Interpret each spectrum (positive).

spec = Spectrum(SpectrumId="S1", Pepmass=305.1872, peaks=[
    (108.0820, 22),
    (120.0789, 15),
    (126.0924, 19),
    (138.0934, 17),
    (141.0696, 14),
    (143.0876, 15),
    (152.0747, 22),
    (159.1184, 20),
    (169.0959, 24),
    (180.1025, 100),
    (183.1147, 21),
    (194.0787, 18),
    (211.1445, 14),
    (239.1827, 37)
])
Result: By mass alone: 141.0696 C11H9+, 126.0924 C7H12NO+. Formula: undetermined. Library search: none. Observed at 309 s.

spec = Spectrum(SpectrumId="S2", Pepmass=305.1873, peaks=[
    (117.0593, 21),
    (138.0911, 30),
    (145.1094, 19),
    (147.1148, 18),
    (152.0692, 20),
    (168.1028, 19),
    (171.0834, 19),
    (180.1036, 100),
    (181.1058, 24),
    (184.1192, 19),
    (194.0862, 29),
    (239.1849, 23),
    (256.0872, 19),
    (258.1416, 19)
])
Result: By mass alone: 168.1028 C9H14NO2+. Formula: undetermined. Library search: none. Observed at 311 s.

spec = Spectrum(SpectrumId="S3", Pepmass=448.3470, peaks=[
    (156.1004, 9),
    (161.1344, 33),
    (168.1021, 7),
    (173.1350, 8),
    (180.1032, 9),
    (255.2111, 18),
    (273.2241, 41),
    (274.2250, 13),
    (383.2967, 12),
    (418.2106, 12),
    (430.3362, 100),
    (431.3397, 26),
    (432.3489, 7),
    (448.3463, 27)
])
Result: Precursor loses H2O to 430.3362. Tentative formulas, best first: C24H50NO4S+, score 0.23. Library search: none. Observed at 313 s.

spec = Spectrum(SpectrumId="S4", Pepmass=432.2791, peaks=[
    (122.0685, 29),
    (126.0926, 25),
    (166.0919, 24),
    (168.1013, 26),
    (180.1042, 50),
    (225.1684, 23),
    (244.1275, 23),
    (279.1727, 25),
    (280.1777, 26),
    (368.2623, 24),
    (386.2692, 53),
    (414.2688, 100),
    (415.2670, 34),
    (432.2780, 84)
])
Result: Precursor loses H2O to 414.2688, CH2O2 + H2O to 368.2623. Formula: undetermined. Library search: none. Observed at 315 s.

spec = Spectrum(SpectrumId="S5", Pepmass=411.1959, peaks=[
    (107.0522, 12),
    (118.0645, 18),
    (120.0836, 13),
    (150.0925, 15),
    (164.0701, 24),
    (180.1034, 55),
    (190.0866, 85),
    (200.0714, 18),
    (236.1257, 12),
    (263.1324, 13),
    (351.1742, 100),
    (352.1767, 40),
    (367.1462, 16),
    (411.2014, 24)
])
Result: Precursor loses C2H4O2 to 351.1742. By mass alone: 118.0645 C8H8N+. Formula: undetermined. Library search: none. Observed at 315 s.

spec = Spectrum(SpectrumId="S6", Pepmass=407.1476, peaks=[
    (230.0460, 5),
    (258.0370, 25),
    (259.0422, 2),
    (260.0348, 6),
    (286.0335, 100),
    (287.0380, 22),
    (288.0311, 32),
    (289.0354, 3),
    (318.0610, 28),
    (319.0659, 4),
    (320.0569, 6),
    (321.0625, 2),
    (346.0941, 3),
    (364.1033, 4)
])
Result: Likely metal adduct ion. Estimated probability 0.53. Observed at 325 s.

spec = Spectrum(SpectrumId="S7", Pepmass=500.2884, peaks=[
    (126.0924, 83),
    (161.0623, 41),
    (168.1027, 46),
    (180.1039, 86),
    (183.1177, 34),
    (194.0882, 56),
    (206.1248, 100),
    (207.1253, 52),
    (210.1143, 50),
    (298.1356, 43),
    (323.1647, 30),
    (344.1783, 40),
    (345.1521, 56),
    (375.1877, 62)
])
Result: By mass alone: 126.0924 C7H12NO+. Formula: undetermined. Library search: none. Observed at 330 s.

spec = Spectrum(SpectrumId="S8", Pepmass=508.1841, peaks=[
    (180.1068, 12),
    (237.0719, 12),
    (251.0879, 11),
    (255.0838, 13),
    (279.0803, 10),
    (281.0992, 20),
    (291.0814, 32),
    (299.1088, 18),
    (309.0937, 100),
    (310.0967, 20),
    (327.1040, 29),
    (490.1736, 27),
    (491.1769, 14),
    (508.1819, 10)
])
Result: Precursor loses H2O to 490.1736. Tentative formulas, best first: C28H25F3N3O3+, score 0.12. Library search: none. Observed at 335 s.

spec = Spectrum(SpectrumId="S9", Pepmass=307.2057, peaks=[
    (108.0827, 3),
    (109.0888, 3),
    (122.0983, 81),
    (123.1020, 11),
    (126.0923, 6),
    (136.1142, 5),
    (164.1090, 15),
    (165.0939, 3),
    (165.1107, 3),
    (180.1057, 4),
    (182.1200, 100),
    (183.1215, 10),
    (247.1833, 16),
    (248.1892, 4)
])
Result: Precursor loses C2H4O2 to 247.1833. Formula: undetermined. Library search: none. Observed at 344 s.

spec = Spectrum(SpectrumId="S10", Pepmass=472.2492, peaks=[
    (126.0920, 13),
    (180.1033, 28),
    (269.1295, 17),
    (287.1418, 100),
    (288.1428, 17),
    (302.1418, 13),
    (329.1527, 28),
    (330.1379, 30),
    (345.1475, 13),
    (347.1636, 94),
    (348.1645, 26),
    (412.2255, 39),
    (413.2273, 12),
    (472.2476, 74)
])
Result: Likely formula C25H33N3O6 ([M+H]+, ion C25H34N3O6+). Observed at 346 s.

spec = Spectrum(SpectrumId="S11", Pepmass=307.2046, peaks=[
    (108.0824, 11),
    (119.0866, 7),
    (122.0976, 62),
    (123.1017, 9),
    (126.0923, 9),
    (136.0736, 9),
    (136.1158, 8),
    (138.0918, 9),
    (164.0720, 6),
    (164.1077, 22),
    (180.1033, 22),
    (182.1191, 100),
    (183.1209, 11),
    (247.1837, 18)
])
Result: Precursor loses C2H4O2 to 247.1837. By mass alone: 164.1077 C10H14NO+, 126.0923 C7H12NO+, 119.0866 C9H11+. Formula: undetermined. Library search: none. Observed at 346 s.

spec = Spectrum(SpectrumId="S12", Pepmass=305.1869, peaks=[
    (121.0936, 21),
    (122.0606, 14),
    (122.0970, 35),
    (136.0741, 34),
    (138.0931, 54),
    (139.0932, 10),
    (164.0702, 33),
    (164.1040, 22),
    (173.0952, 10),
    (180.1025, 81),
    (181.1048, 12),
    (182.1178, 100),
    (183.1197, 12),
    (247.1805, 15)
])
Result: By mass alone: 122.0970 C8H12N+, 122.0606 C7H8NO+. Formula: undetermined. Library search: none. Observed at 349 s.

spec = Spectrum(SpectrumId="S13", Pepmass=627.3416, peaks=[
    (166.0869, 35, "C9H12NO2+"),
    (168.1033, 61),
    (180.1028, 100, "C10H14NO2+"),
    (275.1851, 20),
    (293.1779, 22),
    (303.1759, 61, "C22H23O+"),
    (327.1355, 48),
    (344.1733, 28, "C22H22N3O+"),
    (359.1634, 23, "C24H23O3+"),
    (377.1749, 78, "C24H25O4+"),
    (468.2466, 35, "C26H34N3O5+"),
    (484.2477, 27, "C31H34NO4+"),
    (502.2601, 47, "C31H36NO5+"),
    (613.2723, 23)
])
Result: Best ion formula, uncertain: C33H47N4O8+. This spectrum alone may not be enough to confirm it. Estimated probability 0.69. Observed at 350 s.

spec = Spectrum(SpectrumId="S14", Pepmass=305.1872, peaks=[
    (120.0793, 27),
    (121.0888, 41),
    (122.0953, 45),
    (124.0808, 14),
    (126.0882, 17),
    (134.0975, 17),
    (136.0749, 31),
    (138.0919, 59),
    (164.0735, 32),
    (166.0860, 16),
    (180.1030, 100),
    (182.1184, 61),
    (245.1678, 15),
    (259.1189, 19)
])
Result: By mass alone: 138.0919 C8H12NO+, 134.0975 C9H12N+. Formula: undetermined. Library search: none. Observed at 351 s.

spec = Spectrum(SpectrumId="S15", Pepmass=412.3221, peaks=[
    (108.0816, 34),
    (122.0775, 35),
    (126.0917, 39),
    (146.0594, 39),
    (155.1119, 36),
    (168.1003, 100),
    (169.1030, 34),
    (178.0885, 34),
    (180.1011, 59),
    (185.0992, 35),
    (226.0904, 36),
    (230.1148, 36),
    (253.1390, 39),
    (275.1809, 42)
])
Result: Best ion formula, uncertain: C27H42NO2+. Much of the strong signal is not assigned to this ion. Observed at 351 s.

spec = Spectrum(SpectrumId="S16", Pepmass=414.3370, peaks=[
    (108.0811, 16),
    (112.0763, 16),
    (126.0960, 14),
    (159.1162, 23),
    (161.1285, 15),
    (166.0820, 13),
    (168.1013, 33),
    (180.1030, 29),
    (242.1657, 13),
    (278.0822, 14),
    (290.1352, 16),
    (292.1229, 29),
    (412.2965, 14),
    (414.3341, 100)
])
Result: Best ion formula, uncertain: C27H44NO2+. Observed at 354 s.

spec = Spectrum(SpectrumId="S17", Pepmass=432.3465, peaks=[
    (112.0759, 17, "C6H10NO+"),
    (113.0798, 3),
    (147.1167, 2),
    (161.1329, 7, "C12H17+"),
    (162.1322, 3),
    (168.1009, 3),
    (199.1510, 2),
    (255.2113, 5, "C19H27+"),
    (273.2234, 6),
    (300.1212, 2),
    (414.2332, 2),
    (414.3374, 100, "C27H44NO2+ (H2O lost)"),
    (415.3386, 33),
    (416.3445, 4)
])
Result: [M+H]+ of C27H45NO3; a weak lead is CC1CNC2C(C)C3C(CC4C5CCC6CC(O)CCC6(C)C5CCC43C)OC2(O)C1 or something close to it. Likely class: Steroids and steroid derivatives. Estimated probability 0.51. Observed at 354 s.
Possible structures for C27H45NO3 [M+H]+ (probability): CC1CNC2C(C)C3C(CC4C5CCC6CC(O)CCC6(C)C5CCC43C)OC2(O)C1: 0.35; CC1CNC2(CC1O)OC1CC3C4CCC5CC(O)CCC5(C)C4CCC3(C)C1C2C: 0.06; Peimine, CC1CCC2N(C1)CC1C3CC4C(CC(O)C5CC(O)CCC54C)C3CCC1C2(C)O: 0.03; none of these: 0.56

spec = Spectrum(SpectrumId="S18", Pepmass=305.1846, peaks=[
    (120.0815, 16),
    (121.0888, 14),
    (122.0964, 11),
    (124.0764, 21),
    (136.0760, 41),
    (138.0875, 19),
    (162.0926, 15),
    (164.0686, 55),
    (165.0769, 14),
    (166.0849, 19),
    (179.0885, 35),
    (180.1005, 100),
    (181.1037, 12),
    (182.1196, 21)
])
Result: By mass alone: 124.0764 C7H10NO+, 122.0964 C8H12N+, 120.0815 C8H10N+. Often a marker: 120.0815 (phenylalanine immonium); isomers are possible. Formula: undetermined. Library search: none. Observed at 356 s.

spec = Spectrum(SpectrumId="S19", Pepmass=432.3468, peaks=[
    (112.0766, 9, "C6H10NO+"),
    (147.1152, 7),
    (151.1230, 8),
    (161.1308, 18),
    (162.1312, 7),
    (180.1004, 6, "C10H14NO2+"),
    (207.1116, 23),
    (255.2090, 13, "C19H27+"),
    (273.2210, 35, "C19H29O+"),
    (396.3207, 6),
    (414.3357, 100, "C27H44NO2+ (H2O lost)"),
    (415.3381, 25),
    (416.3394, 6),
    (432.3452, 18, "precursor")
])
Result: [M+H]+ of C27H45NO3; a weak lead is CC1CNC2C(C)C3C(CC4C5CCC6CC(O)CCC6(C)C5CCC43C)OC2(O)C1 or something close to it. Likely class: Steroids and steroid derivatives. This scan alone may not settle the call. Estimated probability 0.50. Observed at 357 s.
Possible structures for C27H45NO3 [M+H]+ (probability): CC1CNC2C(C)C3C(CC4C5CCC6CC(O)CCC6(C)C5CCC43C)OC2(O)C1: 0.32; CC1CNC2(CC1O)OC1CC3C4CCC5CC(O)CCC5(C)C4CCC3(C)C1C2C: 0.05; Peimine, CC1CCC2N(C1)CC1C3CC4C(CC(O)C5CC(O)CCC54C)C3CCC1C2(C)O: 0.03; none of these: 0.60

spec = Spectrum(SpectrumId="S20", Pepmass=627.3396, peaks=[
    (108.0816, 18, "C7H10N+"),
    (150.0928, 24),
    (166.0861, 25, "C9H12NO2+"),
    (168.1026, 42, "C9H14NO2+"),
    (180.1004, 93),
    (273.1551, 21, "C11H21N4O4+"),
    (275.1744, 35, "C16H23N2O2+"),
    (291.1696, 100, "C16H23N2O3+"),
    (293.1824, 30, "C11H25N4O5+"),
    (327.1299, 29, "C13H19N4O6+"),
    (329.1496, 19, "C18H21N2O4+"),
    (468.2456, 24),
    (503.2519, 20),
    (593.3169, 18)
])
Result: Best ion formula, uncertain: C33H47N4O8+. This ion alone may not settle the call. Estimated probability 0.64. Observed at 358 s.

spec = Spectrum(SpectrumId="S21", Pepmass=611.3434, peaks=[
    (124.0749, 3),
    (126.0884, 3),
    (164.0689, 3),
    (180.1014, 100, "C10H14NO2+"),
    (181.1043, 16),
    (182.0790, 3),
    (303.1693, 11, "C17H23N2O3+"),
    (304.1697, 4),
    (305.1866, 5, "C17H25N2O3+"),
    (344.1766, 3),
    (468.2512, 4),
    (484.2420, 5, "C26H34N3O6+"),
    (487.2781, 4, "C27H39N2O6+"),
    (593.3336, 4)
])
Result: Likely formula C33H46N4O7 ([M+H]+, ion C33H47N4O7+). Estimated probability 0.82. Observed at 362 s.

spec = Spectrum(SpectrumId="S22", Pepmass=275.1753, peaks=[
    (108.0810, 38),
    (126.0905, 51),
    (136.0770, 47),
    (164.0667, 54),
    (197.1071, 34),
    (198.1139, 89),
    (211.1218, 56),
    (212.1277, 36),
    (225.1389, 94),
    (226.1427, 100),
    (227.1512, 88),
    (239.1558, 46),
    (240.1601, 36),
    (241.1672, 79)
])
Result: Likely calcium adduct ion: CaC13H28N2Na+. Estimated probability 0.65. Observed at 364 s.

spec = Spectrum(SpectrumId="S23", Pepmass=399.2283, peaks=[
    (107.0491, 39, "C7H7O+"),
    (108.0813, 26, "C7H10N+"),
    (126.0917, 8, "C7H12NO+"),
    (150.0917, 21, "C9H12NO+"),
    (151.0938, 5),
    (166.0864, 6, "C9H12NO2+"),
    (167.0896, 4),
    (168.1016, 100, "C9H14NO2+"),
    (169.1062, 10),
    (214.1231, 5, "C14H16NO+"),
    (233.1626, 5),
    (274.1432, 19, "C16H20NO3+"),
    (275.1736, 15, "C16H23N2O2+"),
    (293.1852, 11, "C16H25N2O3+")
])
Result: Likely formula C23H30N2O4 ([M+H]+, ion C23H31N2O4+). Estimated probability 0.83. Observed at 367 s.

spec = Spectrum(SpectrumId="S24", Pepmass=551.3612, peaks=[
    (126.0913, 3),
    (166.0854, 2),
    (180.1016, 2),
    (299.1761, 5, "C18H23N2O2+"),
    (300.1828, 11, "C18H24N2O2+•"),
    (301.1921, 58, "C18H25N2O2+"),
    (302.1946, 11),
    (425.2650, 2),
    (426.2769, 100),
    (427.2792, 25),
    (428.2825, 4),
    (551.3615, 52, "precursor")
])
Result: Best ion formula, uncertain: C32H47N4O4+. Estimated probability 0.50. Observed at 368 s.

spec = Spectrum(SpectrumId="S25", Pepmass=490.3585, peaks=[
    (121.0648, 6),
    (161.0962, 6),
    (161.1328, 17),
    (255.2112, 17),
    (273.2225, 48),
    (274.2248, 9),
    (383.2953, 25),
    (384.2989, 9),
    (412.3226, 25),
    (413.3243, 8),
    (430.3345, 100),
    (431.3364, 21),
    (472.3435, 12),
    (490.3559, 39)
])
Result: Precursor loses C2H4O2 to 430.3345. By mass alone: 161.1328 C12H17+. Formula: undetermined. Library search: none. Observed at 370 s.

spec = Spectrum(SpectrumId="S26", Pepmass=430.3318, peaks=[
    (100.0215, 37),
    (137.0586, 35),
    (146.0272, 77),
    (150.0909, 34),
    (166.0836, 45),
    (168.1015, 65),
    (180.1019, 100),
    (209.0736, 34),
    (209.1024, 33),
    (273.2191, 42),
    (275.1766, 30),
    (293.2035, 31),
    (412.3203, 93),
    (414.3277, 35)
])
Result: Best ion formula, uncertain: C27H44NO3+. Much of the strong signal is not assigned to this ion. Observed at 370 s.

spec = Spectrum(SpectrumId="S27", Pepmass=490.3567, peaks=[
    (121.0650, 10, "C8H9O+"),
    (161.0967, 8, "C11H13O+"),
    (161.1328, 27, "C12H17+"),
    (165.0907, 9, "C10H13O2+"),
    (255.2118, 26, "C19H27+"),
    (273.2221, 67, "C19H29O+"),
    (274.2256, 14),
    (383.2957, 32, "C26H39O2+"),
    (412.3223, 38, "C27H42NO2+ (C2H6O3 lost)"),
    (413.3231, 12),
    (430.3332, 100, "C27H44NO3+ (C2H4O2 lost)"),
    (431.3361, 30),
    (472.3440, 16, "C29H46NO4+ (H2O lost)"),
    (490.3542, 43, "precursor")
])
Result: Best ion formula, uncertain: C29H48NO5+. This spectrum alone may not be enough to confirm it. Estimated probability 0.55. Observed at 371 s.

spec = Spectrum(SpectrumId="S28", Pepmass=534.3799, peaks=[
    (161.0958, 10, "C11H13O+"),
    (178.1230, 10, "C11H16NO+"),
    (180.1023, 16, "C10H14NO2+"),
    (281.2292, 11),
    (299.2371, 34, "C21H31O+"),
    (317.2489, 18, "C21H33O2+"),
    (427.3183, 19, "C28H43O3+"),
    (428.3268, 13, "C28H44O3+•"),
    (456.3471, 23, "C29H46NO3+ (C2H6O3 lost)"),
    (457.3490, 11),
    (474.3603, 100, "C29H48NO4+ (C2H4O2 lost)"),
    (475.3634, 33),
    (516.3707, 17, "C31H50NO5+ (H2O lost)"),
    (534.3788, 51, "precursor")
])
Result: Likely formula C31H51NO6 ([M+H]+, ion C31H52NO6+). Estimated probability 0.72. Observed at 371 s.

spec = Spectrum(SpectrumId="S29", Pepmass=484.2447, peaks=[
    (108.0806, 32, "C7H10N+"),
    (132.0104, 15),
    (145.0994, 19),
    (149.0936, 25, "C8H11N3+•"),
    (150.0896, 20),
    (166.0848, 31, "C9H12NO2+"),
    (178.0889, 14),
    (180.1033, 74),
    (271.2075, 17),
    (287.1757, 48, "C17H23N2O2+"),
    (315.1689, 100, "C18H23N2O3+"),
    (316.1732, 24),
    (361.1716, 18),
    (430.3294, 16)
])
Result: Best ion formula, uncertain: C26H34N3O6+. Estimated probability 0.53. Observed at 372 s.

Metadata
Species: Homo sapiens
Mass spectrometer: maXis
Study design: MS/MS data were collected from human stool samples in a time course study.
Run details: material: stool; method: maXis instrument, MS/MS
Study: Human Stool Study from Human Stool
MassIVE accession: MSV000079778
